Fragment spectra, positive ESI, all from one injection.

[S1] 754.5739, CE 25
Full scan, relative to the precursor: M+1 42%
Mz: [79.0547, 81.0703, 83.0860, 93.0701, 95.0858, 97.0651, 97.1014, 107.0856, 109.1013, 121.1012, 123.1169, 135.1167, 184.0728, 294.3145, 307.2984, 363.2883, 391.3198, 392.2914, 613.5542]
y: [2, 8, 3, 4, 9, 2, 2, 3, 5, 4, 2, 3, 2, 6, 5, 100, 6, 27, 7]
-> Ion formula C43H81NO7P+; adduct and structure open. Elutes at 11.2 min.

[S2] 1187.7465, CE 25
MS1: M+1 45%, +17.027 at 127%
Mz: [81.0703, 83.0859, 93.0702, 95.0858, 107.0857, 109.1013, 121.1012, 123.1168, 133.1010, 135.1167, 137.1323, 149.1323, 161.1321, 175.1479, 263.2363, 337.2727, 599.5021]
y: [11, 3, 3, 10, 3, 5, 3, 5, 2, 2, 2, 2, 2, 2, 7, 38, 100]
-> Fragment formulas: 263.2363 C18H31O+, 123.1168 C9H15+, 109.1013 C8H13+, 95.0858 C7H11+, 81.0703 C6H9+. Tentative composition C63H113O16P2+. Much of the strong signal is not assigned to this ion. Elutes at 11.2 min.

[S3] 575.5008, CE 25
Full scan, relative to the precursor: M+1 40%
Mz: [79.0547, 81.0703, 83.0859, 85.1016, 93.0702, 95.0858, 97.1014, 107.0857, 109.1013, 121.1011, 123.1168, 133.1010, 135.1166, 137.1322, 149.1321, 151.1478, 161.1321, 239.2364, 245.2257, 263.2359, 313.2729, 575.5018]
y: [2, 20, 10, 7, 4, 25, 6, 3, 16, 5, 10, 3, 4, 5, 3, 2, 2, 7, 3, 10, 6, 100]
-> Likely formula C37H68O5 ([M+H-H2O]+, ion C37H67O4+). Class: Glycerolipids. This scan alone may not settle the call. Estimated probability 0.88. Elutes at 11.2 min.

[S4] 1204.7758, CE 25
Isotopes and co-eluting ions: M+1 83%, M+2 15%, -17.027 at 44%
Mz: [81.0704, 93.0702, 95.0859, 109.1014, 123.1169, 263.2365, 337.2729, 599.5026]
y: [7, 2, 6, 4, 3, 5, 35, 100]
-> Tentative composition C63H116NO16P2+. This ion alone may not settle the call. Much of the strong signal is not assigned to this ion. Elutes at 11.2 min.

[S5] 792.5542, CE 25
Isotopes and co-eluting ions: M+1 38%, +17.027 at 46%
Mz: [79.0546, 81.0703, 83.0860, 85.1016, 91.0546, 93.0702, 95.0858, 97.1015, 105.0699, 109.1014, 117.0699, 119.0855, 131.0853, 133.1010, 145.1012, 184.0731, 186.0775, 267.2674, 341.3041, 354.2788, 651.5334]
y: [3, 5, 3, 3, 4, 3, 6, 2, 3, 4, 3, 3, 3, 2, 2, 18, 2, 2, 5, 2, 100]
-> Main product ions: 184.0731 C5H15NO4P+, 95.0858 C7H11+, 81.0703 C6H9+. Ion formula C45H79NO8P+; adduct and structure open. Elutes at 11.2 min.

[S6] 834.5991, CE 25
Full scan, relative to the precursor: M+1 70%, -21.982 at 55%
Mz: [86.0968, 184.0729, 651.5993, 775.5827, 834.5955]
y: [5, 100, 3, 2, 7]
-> Tentative composition C46H86NNaO8P+. Class: Glycerophospholipids. This ion alone may not settle the call. Estimated probability 0.85. Elutes at 11.2 min.

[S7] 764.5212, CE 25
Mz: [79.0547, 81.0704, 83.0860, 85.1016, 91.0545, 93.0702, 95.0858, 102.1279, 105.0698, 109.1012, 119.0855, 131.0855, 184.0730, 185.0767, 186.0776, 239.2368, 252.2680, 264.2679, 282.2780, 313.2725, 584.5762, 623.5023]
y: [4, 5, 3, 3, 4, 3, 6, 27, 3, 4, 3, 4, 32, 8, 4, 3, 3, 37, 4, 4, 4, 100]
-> Ion formula C43H75NO8P+; adduct and structure open. Elutes at 11.2 min.

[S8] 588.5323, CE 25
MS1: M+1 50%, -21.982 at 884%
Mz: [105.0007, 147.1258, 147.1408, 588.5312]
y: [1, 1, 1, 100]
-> Ion formula C36H71NNaO3+; adduct and structure open. This ion alone may not settle the call. Elutes at 11.2 min.

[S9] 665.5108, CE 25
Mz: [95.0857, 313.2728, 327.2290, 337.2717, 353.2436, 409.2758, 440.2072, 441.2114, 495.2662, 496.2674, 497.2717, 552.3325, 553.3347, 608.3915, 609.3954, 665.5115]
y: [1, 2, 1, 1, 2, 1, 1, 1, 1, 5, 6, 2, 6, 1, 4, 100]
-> Ion formula C41H70NaO5+; adduct and structure open. This scan alone may not settle the call. The spectrum may be mixed. Elutes at 11.2 min.

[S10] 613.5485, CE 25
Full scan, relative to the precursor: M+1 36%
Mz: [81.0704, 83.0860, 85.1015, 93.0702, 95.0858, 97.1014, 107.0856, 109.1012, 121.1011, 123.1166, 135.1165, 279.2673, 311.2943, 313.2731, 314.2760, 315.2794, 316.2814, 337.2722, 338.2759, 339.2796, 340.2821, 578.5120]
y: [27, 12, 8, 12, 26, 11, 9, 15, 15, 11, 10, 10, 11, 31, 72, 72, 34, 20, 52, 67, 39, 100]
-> Mass differences fit H2O + NH3 to 578.5120. Fragments with one fitting formula: 121.1011 C9H13+, 109.1012 C8H13+, 95.0858 C7H11+, 83.0860 C6H11+, 81.0704 C6H9+. Elutes at 11.2 min.

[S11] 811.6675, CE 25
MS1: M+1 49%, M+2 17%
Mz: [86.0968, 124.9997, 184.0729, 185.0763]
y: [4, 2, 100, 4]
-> Fragment formulas: 184.0729 C5H15NO4P+, 86.0968 C5H12N+. Tentatively the lipid SM 42:3;O2 (C47H91N2O6P, [M+H]+). Estimated probability 0.57. Elutes at 11.2 min.

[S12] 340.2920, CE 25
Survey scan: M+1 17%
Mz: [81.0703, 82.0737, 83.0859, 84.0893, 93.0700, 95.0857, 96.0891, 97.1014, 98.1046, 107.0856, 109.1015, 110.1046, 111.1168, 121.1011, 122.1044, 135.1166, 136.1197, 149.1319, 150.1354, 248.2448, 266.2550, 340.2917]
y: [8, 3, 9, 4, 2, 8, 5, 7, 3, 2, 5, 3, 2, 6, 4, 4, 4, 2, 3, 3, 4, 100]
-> [M+H-H2O]+ of MG 18:1, C21H40O4. What was isolated is the M+1 isotope of that ion. Estimated probability 0.91. Elutes at 11.2 min.

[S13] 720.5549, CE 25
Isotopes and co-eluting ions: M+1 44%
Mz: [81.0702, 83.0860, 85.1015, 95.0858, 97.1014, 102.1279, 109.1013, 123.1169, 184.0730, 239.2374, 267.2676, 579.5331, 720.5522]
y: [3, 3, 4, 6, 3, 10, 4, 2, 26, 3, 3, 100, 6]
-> Main product ions: 184.0730 C5H15NO4P+, 102.1279 C6H16N+. Ion formula C39H79NO8P+; adduct and structure open. Elutes at 11.2 min.

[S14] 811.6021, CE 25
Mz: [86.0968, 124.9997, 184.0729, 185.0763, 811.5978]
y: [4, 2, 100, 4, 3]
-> [M+H]+ of PC 38:4, C46H84NO8P. What was isolated is the M+1 isotope of that ion. Estimated probability 0.93. The spectrum may be mixed. Elutes at 11.2 min.

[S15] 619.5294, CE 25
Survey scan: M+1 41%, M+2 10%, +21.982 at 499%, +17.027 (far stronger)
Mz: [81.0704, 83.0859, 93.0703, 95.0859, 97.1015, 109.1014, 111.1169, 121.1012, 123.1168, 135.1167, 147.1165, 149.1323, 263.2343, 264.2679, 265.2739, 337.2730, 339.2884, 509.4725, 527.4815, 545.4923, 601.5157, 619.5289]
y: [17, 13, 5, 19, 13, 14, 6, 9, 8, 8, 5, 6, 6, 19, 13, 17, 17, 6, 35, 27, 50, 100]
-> Assigned ions: 545.4923 C36H65O3+, 527.4815 C36H63O2+, 95.0859 C7H11+, 81.0704 C6H9+. Tentative composition C39H71O5+. Estimated probability 0.86. Elutes at 11.3 min.

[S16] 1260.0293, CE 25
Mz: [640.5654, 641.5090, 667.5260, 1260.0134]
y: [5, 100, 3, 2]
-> Tentative composition C78H140NaO10+. Much of the strong signal is not assigned to this ion. Elutes at 11.3 min.

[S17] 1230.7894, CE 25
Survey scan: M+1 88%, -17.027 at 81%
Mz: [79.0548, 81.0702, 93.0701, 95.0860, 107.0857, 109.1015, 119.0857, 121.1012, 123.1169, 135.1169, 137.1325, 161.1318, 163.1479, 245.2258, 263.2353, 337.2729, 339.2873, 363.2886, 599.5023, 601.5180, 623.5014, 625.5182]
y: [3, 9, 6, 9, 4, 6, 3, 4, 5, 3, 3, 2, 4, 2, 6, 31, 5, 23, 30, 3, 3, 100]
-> Tentative composition C65H118NO16P2+. This ion alone may not settle the call. Much of the strong signal is not assigned to this ion. Elutes at 11.3 min.

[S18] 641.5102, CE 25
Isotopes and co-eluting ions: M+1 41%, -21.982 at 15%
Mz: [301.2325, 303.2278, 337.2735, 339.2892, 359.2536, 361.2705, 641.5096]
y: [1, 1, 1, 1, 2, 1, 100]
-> Ion formula C39H70NaO5+; adduct and structure open. Class: Glycerolipids. Estimated probability 0.97. Elutes at 11.3 min.

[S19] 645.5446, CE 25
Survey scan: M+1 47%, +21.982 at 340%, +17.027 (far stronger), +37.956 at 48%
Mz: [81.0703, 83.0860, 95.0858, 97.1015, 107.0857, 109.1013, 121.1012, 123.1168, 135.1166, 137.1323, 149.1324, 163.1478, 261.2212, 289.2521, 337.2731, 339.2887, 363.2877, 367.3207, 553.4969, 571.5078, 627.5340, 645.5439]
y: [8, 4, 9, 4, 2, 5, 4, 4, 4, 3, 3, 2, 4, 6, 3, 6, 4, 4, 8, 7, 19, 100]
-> Tentative composition C41H73O5+. Estimated probability 0.86. Elutes at 11.3 min.

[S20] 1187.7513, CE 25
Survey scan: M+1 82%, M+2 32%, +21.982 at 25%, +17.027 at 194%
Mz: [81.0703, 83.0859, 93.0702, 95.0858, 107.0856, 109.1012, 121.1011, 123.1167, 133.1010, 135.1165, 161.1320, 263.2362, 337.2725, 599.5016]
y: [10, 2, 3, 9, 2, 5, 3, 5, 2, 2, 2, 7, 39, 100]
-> Fragment formulas: 109.1012 C8H13+, 95.0858 C7H11+, 81.0703 C6H9+. Tentative composition C63H113O16P2+. Much of the strong signal is not assigned to this ion. Elutes at 11.3 min.

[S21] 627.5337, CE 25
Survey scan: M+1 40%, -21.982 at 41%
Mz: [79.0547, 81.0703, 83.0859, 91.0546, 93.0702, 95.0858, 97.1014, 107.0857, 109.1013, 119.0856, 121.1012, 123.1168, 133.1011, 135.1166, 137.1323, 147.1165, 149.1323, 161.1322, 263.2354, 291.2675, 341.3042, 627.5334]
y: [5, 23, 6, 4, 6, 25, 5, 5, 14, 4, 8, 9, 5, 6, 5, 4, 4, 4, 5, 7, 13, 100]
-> Fragments: 95.0858 C7H11+, 81.0703 C6H9+. Likely formula C41H72O5 ([M+H-H2O]+, ion C41H71O4+). Class: Glycerolipids. Estimated probability 0.83. Elutes at 11.3 min.

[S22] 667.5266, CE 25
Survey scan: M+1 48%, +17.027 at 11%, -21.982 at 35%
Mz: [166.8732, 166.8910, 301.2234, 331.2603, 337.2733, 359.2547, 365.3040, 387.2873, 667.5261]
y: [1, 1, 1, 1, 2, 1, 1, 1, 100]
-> Likely formula C41H72O5 ([M+Na]+, ion C41H72NaO5+). Class: Glycerolipids. Estimated probability 0.88. Elutes at 11.3 min.

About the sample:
Species: Mus musculus
Instrument: Thermo Q Exactive Plus Orbitrap
Genotype: wild type
Method: positive mode, reversed phase C18
Treatment: 24 h fasting, no NAC
Material: liver
Project: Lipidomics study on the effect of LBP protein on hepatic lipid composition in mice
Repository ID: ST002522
